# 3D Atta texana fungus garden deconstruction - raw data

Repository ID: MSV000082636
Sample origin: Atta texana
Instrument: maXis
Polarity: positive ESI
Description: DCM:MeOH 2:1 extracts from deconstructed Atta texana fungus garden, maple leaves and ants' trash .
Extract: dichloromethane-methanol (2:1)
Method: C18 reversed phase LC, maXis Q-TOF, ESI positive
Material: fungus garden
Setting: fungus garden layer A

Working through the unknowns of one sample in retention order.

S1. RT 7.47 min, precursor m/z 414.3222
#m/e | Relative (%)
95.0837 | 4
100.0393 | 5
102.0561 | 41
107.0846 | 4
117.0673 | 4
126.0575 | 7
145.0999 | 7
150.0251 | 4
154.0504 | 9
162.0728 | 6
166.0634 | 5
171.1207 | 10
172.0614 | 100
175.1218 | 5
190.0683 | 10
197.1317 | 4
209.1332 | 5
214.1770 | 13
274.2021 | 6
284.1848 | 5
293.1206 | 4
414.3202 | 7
Tentative composition C23H44NO5+. A better scan would help confirm this.

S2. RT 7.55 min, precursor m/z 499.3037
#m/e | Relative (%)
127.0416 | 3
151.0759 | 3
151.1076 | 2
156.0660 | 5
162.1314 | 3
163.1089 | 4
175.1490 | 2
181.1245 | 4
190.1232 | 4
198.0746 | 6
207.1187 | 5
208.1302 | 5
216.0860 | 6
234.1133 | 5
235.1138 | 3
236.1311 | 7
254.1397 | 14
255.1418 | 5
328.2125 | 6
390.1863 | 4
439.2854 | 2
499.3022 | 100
Tentative composition C28H44NaO6+. A better scan would help confirm this.

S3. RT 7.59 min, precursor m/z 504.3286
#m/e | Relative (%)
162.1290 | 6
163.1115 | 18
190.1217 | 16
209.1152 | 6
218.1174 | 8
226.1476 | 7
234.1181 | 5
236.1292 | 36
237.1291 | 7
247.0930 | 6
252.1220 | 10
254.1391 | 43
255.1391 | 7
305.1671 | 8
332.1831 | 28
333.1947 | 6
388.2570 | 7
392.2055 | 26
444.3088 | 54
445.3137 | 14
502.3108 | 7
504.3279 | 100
Tentative composition C27H47NNaO6+. Confidence 0.61.
Peak formulas, by exact mass: 163.1115 C11H15O+; 190.1217 C12H16NO+; 209.1152 C10H18NaO3+; 218.1174 C13H16NO2+; 247.0930 C12H16NaO4+; 252.1220 C13H18NO4+; 254.1391 C13H20NO4+; 255.1391 C17H19O2+; 332.1831 C17H27NNaO4+; 388.2570 C22H37NaO4+•; 392.2055 C19H31NNaO6+; 444.3088 C25H43NNaO4+ (C2H4O2 lost); 504.3279 precursor

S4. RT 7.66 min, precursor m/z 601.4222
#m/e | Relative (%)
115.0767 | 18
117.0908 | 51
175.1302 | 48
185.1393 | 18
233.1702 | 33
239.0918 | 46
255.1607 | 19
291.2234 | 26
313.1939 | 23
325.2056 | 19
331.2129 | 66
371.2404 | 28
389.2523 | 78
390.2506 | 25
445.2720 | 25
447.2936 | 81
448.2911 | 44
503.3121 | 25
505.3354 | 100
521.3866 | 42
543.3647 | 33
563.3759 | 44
Tentative composition C40H57O4+. A better scan would help confirm this. Some main peaks are unassigned, so the spectrum may be mixed.

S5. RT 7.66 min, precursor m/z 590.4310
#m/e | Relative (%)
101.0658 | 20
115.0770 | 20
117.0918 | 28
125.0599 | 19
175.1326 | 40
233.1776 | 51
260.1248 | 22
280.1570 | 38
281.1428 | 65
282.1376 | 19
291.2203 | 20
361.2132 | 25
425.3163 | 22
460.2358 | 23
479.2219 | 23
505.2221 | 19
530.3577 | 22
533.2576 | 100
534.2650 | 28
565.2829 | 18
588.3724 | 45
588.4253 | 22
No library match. No formula scored well. Small ions: 125.0599 C7H9O2+.

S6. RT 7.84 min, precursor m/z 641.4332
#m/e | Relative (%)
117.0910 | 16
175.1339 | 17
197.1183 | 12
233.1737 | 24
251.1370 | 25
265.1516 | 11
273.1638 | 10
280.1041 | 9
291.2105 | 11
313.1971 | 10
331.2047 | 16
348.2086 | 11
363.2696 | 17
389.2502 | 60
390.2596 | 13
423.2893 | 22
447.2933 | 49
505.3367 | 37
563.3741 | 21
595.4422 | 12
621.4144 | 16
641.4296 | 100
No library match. No formula scored well. Small ions: 117.0910 C6H13O2+.

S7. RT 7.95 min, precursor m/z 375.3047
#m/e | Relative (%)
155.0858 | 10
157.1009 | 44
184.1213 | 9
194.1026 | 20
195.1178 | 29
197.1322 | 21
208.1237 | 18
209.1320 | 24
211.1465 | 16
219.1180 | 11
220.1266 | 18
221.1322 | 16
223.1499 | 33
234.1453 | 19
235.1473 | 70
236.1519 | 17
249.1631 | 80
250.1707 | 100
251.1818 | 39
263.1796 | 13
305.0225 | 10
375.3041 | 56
Tentative composition C28H39+. A better scan would help confirm this. Confidence 0.76.
Peak formulas, by exact mass: 155.0858 C12H11+; 157.1009 C12H13+; 197.1322 C15H17+; 208.1237 C16H16+•; 209.1320 C16H17+; 221.1322 C17H17+; 235.1473 C18H19+; 249.1631 C19H21+; 250.1707 C19H22+•; 263.1796 C20H23+; 375.3041 precursor

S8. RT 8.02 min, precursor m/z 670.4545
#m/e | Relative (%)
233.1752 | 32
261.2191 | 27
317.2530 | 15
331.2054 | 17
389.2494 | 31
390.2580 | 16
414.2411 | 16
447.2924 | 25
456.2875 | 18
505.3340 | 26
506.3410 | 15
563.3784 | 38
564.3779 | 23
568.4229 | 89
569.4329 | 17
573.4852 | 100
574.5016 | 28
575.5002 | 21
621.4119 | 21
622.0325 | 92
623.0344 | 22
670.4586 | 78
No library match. No formula scored well.

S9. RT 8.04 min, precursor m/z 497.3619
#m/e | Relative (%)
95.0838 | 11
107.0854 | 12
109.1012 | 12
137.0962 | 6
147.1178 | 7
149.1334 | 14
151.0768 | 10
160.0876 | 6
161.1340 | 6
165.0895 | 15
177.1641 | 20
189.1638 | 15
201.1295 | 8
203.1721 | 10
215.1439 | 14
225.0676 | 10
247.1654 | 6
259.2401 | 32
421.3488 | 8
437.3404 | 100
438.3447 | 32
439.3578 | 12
Tentative composition C32H49O4+. Confidence 0.83.
Peak formulas, by exact mass: 107.0854 C8H11+; 109.1012 C8H13+; 137.0962 C9H13O+; 177.1641 C13H21+; 189.1638 C14H21+; 215.1439 C15H19O+; 437.3404 C30H45O2+ (C2H4O2 lost); 439.3578 C30H47O2+ (C2H2O2 lost)

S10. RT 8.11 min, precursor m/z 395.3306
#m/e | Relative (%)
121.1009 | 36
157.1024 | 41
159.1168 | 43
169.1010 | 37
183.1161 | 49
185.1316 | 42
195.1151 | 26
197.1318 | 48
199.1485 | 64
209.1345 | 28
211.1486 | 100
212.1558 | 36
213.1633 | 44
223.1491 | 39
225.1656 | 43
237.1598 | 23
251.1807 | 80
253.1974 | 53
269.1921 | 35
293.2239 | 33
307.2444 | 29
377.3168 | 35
The ion is C28H43O+.

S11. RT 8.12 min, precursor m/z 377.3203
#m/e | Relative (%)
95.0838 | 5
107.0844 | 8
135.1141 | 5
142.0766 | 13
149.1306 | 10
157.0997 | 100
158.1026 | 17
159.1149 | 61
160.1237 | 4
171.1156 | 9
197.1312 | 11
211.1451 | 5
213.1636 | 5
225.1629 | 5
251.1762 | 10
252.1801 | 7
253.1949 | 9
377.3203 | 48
The ion is C28H41+. A better scan would help confirm this.

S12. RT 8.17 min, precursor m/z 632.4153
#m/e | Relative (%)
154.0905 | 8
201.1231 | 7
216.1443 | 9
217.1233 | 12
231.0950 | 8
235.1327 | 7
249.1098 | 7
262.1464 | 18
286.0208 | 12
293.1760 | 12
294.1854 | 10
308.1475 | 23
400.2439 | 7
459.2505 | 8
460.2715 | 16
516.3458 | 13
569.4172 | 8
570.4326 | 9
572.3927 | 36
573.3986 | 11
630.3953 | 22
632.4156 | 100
Tentative composition C36H58NO8+. A better scan would help confirm this.

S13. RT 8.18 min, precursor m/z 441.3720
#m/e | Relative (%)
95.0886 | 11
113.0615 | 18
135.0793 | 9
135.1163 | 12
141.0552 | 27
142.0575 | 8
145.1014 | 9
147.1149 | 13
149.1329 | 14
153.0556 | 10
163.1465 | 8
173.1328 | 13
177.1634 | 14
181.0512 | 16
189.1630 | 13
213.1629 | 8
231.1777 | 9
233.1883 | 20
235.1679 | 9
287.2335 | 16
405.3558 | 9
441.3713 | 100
The ion is C30H49O2+.

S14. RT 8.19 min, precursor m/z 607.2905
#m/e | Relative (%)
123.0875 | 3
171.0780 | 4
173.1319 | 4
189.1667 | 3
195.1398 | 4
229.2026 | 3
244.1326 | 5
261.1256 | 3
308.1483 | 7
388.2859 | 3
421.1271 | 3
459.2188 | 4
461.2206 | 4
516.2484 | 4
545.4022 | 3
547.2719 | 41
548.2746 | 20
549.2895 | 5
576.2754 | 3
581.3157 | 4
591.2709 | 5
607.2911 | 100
Tentative composition C36H39N4O5+. A better scan would help confirm this. Confidence 0.82.
Peak formulas, by exact mass: 173.1319 C13H17+; 229.2026 C11H25N4O+; 244.1326 C15H18NO2+; 308.1483 C16H22NO5+; 421.1271 C25H17N4O3+; 461.2206 C31H29N2O2+; 516.2484 C30H34N3O5+ (C6H5N lost); 547.2719 C34H35N4O3+ (C2H4O2 lost); 591.2709 C36H37N3O5+•; 607.2911 precursor

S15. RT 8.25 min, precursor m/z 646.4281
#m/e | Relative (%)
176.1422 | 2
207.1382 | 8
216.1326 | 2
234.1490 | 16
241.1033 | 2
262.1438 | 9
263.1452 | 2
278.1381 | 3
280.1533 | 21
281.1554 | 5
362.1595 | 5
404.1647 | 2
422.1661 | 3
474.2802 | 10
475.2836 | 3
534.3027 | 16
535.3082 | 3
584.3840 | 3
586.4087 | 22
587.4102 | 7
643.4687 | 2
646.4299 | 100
Likely formula C35H61NO8 ([M+Na]+, ion C35H61NNaO8+). A better scan would help confirm this. Confidence 0.71.
Peak formulas, by exact mass: 207.1382 C13H19O2+; 234.1490 C14H20NO2+; 241.1033 C10H18NaO5+; 262.1438 C15H20NO3+; 278.1381 C15H20NO4+; 280.1533 C15H22NO4+; 474.2802 C25H41NNaO6+; 534.3027 C27H45NNaO8+; 646.4299 precursor

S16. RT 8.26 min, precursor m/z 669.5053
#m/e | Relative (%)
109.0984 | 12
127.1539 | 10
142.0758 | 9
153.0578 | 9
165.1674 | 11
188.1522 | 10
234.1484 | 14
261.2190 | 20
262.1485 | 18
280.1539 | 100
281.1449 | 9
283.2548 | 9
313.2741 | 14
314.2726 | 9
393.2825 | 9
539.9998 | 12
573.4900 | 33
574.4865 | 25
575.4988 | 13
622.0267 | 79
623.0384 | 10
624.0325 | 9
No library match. No formula scored well.

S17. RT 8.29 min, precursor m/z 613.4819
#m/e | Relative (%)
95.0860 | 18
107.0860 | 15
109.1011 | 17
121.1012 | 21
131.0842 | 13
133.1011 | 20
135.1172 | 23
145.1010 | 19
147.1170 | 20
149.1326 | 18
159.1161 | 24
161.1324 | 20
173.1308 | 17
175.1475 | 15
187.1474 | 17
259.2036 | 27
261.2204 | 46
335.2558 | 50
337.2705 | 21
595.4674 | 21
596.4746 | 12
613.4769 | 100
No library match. No formula scored well. Small ions: 161.1324 C12H17+, 159.1161 C12H15+, 149.1326 C11H17+, 147.1170 C11H15+, 145.1010 C11H13+, 135.1172 C10H15+, 133.1011 C10H13+, 121.1012 C9H13+, 109.1011 C8H13+, 107.0860 C8H11+, 95.0860 C7H11+.

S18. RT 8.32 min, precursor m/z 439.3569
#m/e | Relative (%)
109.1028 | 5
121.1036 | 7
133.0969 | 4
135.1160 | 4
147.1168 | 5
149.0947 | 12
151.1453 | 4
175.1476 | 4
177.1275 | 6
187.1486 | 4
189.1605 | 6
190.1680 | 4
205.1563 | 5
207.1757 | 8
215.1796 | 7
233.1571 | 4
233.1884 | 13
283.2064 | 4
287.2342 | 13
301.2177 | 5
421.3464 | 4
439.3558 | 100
The ion is C30H47O2+. A better scan would help confirm this.

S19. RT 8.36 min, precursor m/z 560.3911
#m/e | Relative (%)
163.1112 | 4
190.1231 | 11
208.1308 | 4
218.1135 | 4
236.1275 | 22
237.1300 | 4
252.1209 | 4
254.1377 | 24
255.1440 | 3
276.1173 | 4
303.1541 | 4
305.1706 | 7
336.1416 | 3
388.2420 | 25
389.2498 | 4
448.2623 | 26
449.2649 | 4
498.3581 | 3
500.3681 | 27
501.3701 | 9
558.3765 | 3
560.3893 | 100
Likely formula C31H55NO6 ([M+Na]+, ion C31H55NNaO6+). Confidence 0.83.
Peak formulas, by exact mass: 163.1112 C11H15O+; 190.1231 C12H16NO+; 208.1308 C10H19NNaO2+; 236.1275 C13H18NO3+; 252.1209 C11H19NNaO4+; 254.1377 C13H20NO4+; 305.1706 C16H26NaO4+; 336.1416 C15H23NNaO6+; 500.3681 C29H51NNaO4+ (C2H4O2 lost); 560.3893 precursor

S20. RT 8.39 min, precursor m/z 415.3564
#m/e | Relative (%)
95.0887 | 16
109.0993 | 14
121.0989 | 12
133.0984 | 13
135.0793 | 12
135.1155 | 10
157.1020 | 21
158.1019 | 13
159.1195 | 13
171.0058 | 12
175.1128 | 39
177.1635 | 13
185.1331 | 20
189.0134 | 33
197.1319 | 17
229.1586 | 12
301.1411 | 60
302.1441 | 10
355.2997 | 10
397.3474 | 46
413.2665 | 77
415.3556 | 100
Tentative composition C28H47O2+.

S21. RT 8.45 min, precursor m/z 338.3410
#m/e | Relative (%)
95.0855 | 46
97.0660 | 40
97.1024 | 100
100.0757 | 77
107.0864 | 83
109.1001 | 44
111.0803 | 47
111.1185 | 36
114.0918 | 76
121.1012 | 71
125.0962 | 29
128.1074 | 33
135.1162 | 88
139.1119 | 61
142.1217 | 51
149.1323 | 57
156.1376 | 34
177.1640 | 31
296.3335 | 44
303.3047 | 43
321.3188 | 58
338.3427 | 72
Tentatively the lipid FA 22:1 amide (C22H43NO, [M+H]+). Confidence 0.50.
Peak formulas, by exact mass: 95.0855 C7H11+; 100.0757 C5H10NO+; 107.0864 C8H11+; 109.1001 C8H13+; 111.0803 C7H11O+; 114.0918 C6H12NO+; 121.1012 C9H13+; 125.0962 C8H13O+; 128.1074 C7H14NO+; 135.1162 C10H15+; 139.1119 C9H15O+; 142.1217 C8H16NO+; 149.1323 C11H17+; 156.1376 C9H18NO+; 177.1640 C13H21+; 303.3047 C22H39+ (H2O + NH3 lost); 338.3427 precursor

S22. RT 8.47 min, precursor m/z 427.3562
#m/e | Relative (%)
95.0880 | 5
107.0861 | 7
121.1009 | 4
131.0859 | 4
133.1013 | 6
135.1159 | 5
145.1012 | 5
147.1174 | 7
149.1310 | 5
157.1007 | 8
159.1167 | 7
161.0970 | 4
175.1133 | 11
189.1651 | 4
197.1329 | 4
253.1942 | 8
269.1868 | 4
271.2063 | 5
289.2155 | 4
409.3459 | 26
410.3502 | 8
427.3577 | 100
Likely formula C29H46O2 ([M+H]+, ion C29H47O2+). Likely class: Steroids and steroid derivatives. Confidence 0.78.
Peak formulas, by exact mass: 107.0861 C8H11+; 121.1009 C9H13+; 131.0859 C10H11+; 133.1013 C10H13+; 135.1159 C10H15+; 145.1012 C11H13+; 147.1174 C11H15+; 157.1007 C12H13+; 159.1167 C12H15+; 197.1329 C15H17+; 253.1942 C19H25+; 271.2063 C19H27O+; 289.2155 C19H29O2+; 409.3459 C29H45O+ (H2O lost); 427.3577 precursor
